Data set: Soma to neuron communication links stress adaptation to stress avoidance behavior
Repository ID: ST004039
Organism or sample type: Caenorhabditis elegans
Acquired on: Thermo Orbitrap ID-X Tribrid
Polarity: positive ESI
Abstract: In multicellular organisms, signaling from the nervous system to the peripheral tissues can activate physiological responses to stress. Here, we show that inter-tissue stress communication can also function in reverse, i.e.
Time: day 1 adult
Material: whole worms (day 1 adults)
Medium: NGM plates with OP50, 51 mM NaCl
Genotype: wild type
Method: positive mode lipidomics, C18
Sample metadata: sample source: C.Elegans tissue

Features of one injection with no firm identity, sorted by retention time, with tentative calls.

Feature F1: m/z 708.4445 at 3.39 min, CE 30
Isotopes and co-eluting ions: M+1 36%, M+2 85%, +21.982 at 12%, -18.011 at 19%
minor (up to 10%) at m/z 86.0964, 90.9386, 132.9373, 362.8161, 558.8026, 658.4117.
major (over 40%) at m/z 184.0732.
Tentative composition C35H67NO11P+.
Peaks:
- m/z 184.0732 C5H15NO4P+

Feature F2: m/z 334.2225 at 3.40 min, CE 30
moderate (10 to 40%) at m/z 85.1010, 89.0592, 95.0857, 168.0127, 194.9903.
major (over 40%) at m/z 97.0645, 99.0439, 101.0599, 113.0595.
Tentative composition C16H32NO6+. Estimated probability 0.82. The spectrum may be mixed.
Peaks:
- m/z 113.0595 C6H9O2+
- m/z 101.0599 C5H9O2+
- m/z 99.0439 C5H7O2+
- m/z 97.0645 C6H9O+
- m/z 95.0857 C7H11+
- m/z 89.0592 C4H9O2+
- m/z 85.1010 C6H13+

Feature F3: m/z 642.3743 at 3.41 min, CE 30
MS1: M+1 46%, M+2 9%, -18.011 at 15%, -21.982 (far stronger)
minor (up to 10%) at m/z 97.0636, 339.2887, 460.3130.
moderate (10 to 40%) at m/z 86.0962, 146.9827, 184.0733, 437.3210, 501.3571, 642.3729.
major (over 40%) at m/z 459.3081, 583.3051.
Tentative composition C31H58NNaO9P+. Likely class: Glycerophospholipids. Estimated probability 0.88.
Peaks:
- m/z 642.3729 precursor
- m/z 339.2887 C21H39O3+
- m/z 97.0636 C6H9O+
- m/z 86.0962 C5H12N+

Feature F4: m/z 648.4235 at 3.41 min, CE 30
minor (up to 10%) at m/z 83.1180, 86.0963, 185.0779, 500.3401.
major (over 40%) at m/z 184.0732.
Tentative composition C33H63NO9P+. The spectrum may be mixed.
Peaks:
- m/z 184.0732 C5H15NO4P+

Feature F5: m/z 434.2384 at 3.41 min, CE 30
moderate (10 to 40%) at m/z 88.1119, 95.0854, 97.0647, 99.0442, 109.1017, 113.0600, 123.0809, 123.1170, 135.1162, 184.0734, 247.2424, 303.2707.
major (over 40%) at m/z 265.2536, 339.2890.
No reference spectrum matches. No formula scored well. Small ions: 135.1162 C10H15+, 99.0442 C5H7O2+, 97.0647 C6H9O+, 95.0854 C7H11+, 88.1119 C5H14N+. The spectrum may be mixed.

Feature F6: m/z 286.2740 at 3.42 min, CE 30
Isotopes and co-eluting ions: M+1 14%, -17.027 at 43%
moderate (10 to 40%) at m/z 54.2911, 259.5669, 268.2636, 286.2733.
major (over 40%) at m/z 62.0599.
Tentatively Pentadecanoyl Ethanolamide, CCCCCCCCCCCCCCC(=O)NCCO or a related isomer (C17H35NO2, [M+H]+). A better scan would help confirm this. Estimated probability 0.57.
Peaks:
- m/z 286.2733 precursor
- m/z 268.2636 C17H34NO+
- m/z 62.0599 C2H8NO+

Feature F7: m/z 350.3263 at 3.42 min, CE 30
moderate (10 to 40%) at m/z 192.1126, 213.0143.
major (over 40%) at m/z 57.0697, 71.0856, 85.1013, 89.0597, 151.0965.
Tentatively 2-[2-(2-tridecoxyethoxy)ethoxy]ethanol, CCCCCCCCCCCCCOCCOCCOCCO or a related isomer (C19H40O4, [M+NH4]+). Estimated probability 0.56. The spectrum may be mixed.
Structure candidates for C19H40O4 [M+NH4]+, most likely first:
- 2-[2-(2-tridecoxyethoxy)ethoxy]ethanol, CCCCCCCCCCCCCOCCOCCOCCO: 0.56
- 2-[2-[2-(11-methyldodecoxy)ethoxy]ethoxy]ethanol, CC(C)CCCCCCCCCCOCCOCCOCCO: 0.07
- other: 0.37
Peaks:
- m/z 151.0965 C6H15O4+
- m/z 85.1013 C6H13+
- m/z 71.0856 C5H11+
- m/z 57.0697 C4H9+

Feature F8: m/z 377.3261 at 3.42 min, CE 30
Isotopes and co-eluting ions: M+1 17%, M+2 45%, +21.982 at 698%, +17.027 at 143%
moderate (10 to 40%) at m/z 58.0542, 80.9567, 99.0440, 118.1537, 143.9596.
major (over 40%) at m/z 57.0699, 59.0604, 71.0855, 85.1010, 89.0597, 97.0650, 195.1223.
Likely formula C21H44O5 ([M+H]+, ion C21H45O5+). Estimated probability 0.89.
Structure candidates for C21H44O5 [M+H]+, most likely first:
- 2-[2-[2-(2-tridecoxyethoxy)ethoxy]ethoxy]ethanol, CCCCCCCCCCCCCOCCOCCOCCOCCO: 0.30
- 2-[2-[2-[2-(11-methyldodecoxy)ethoxy]ethoxy]ethoxy]ethanol, CC(C)CCCCCCCCCCOCCOCCOCCOCCO: 0.04
- other: 0.66
Peaks:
- m/z 195.1223 C8H19O5+
- m/z 99.0440 C5H7O2+
- m/z 97.0650 C6H9O+
- m/z 85.1010 C6H13+
- m/z 71.0855 C5H11+
- m/z 57.0699 C4H9+

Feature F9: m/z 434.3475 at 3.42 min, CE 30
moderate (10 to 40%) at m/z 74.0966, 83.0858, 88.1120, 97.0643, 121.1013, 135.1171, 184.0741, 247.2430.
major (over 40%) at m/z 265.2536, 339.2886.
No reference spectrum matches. No formula scored well. Small ions: 121.1013 C9H13+, 97.0643 C6H9O+, 88.1120 C5H14N+, 83.0858 C6H11+, 74.0966 C4H12N+. The spectrum may be mixed.

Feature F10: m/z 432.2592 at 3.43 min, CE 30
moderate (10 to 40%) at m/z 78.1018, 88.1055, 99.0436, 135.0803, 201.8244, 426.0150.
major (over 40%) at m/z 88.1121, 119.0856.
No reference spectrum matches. No formula scored well. Small ions: 135.0803 C9H11O+, 119.0856 C9H11+, 99.0436 C5H7O2+, 88.1121 C5H14N+. The spectrum may be mixed.

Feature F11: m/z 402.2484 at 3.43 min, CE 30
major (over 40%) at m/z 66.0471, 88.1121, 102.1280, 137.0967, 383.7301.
Tentative composition C20H36NO7+. A better scan would help confirm this. Estimated probability 0.79. The spectrum may be mixed.
Peaks:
- m/z 137.0967 C9H13O+
- m/z 102.1280 C6H16N+
- m/z 88.1121 C5H14N+

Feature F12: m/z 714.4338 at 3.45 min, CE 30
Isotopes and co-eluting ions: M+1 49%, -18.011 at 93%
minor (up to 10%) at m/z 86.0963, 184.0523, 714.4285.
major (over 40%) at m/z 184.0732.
Tentatively the lipid PS 31:4 (C37H64NO10P, [M+H]+). A better scan would help confirm this. Estimated probability 0.67.
Peaks:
- m/z 714.4285 precursor
- m/z 184.0732 C5H15NO4P+

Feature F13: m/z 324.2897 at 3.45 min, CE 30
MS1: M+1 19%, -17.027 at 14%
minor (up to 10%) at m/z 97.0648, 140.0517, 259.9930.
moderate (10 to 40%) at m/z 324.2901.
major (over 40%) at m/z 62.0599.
Probably NAE 18:2, C20H37NO2, as [M+H]+. Estimated probability 0.90.
Peaks:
- m/z 324.2901 precursor
- m/z 97.0648 C6H9O+
- m/z 62.0599 C2H8NO+

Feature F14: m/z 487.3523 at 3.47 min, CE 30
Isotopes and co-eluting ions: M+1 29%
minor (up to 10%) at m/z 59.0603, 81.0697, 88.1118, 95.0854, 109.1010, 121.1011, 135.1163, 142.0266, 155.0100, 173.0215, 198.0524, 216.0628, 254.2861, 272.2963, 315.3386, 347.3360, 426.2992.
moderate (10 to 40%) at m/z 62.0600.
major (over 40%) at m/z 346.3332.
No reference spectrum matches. Ranked ion formulas (unconfirmed): C29H47N2O4+ 0.49. Neutral losses: C2H8NO4P to 346.3332. Small ions: 62.0600 C2H8NO+.

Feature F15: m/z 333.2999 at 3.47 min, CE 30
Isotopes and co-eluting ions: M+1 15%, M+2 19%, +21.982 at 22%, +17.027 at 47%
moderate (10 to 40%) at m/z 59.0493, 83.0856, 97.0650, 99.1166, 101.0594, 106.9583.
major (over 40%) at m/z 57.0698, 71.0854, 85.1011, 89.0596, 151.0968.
Tentatively 2-[2-(2-tridecoxyethoxy)ethoxy]ethanol, CCCCCCCCCCCCCOCCOCCOCCO or a related isomer (C19H40O4, [M+H]+). Estimated probability 0.60.
Structure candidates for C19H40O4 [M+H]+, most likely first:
- 2-[2-(2-tridecoxyethoxy)ethoxy]ethanol, CCCCCCCCCCCCCOCCOCCOCCO: 0.60
- other: 0.40
Peaks:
- m/z 151.0968 C6H15O4+
- m/z 101.0594 C5H9O2+
- m/z 99.1166 C7H15+
- m/z 97.0650 C6H9O+
- m/z 85.1011 C6H13+
- m/z 83.0856 C6H11+
- m/z 71.0854 C5H11+
- m/z 59.0493 C3H7O+
- m/z 57.0698 C4H9+

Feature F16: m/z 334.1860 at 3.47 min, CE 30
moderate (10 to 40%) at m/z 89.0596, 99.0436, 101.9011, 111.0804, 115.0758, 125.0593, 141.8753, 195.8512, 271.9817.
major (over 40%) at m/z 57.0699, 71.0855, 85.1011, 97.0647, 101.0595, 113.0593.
Likely formula C15H24O7 ([M+NH4]+, ion C15H28NO7+). Estimated probability 0.78. The spectrum may be mixed.
Structure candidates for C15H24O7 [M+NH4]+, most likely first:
- COC1CC2(OC)C3CC4(OC)OC2(C(C)O1)C(C)(O3)C4O: 0.07
- CCC(=O)OC1C(C2COC(C)(C)O2)OC2OC(C)(C)OC21: 0.03
- other: 0.90
Peaks:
- m/z 125.0593 C7H9O2+
- m/z 115.0758 C6H11O2+
- m/z 113.0593 C6H9O2+
- m/z 111.0804 C7H11O+
- m/z 101.0595 C5H9O2+
- m/z 99.0436 C5H7O2+
- m/z 97.0647 C6H9O+
- m/z 89.0596 C4H9O2+
- m/z 85.1011 C6H13+
- m/z 71.0855 C5H11+
- m/z 57.0699 C4H9+

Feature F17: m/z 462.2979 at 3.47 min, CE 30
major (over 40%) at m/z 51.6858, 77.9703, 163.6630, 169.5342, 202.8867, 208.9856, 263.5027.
Tentative composition C23H45NO6P+. Another ion of the same compound would help confirm this. Some main peaks are unassigned, so the spectrum may be mixed. The spectrum may be mixed.

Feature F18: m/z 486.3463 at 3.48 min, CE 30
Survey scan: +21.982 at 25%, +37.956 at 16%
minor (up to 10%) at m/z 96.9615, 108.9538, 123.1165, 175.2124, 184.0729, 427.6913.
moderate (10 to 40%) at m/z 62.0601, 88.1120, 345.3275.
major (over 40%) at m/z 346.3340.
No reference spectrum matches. No formula scored well. Neutral losses: C2H8NO4P to 345.3275. Small ions: 123.1165 C9H15+, 88.1120 C5H14N+, 62.0601 C2H8NO+.

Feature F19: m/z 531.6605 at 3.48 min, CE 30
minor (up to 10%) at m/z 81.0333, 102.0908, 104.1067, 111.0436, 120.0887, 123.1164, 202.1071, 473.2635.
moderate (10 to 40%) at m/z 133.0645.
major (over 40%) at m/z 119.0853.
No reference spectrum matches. No formula scored well. Small ions: 119.0853 C9H11+, 104.1067 C5H14NO+. The spectrum may be mixed.
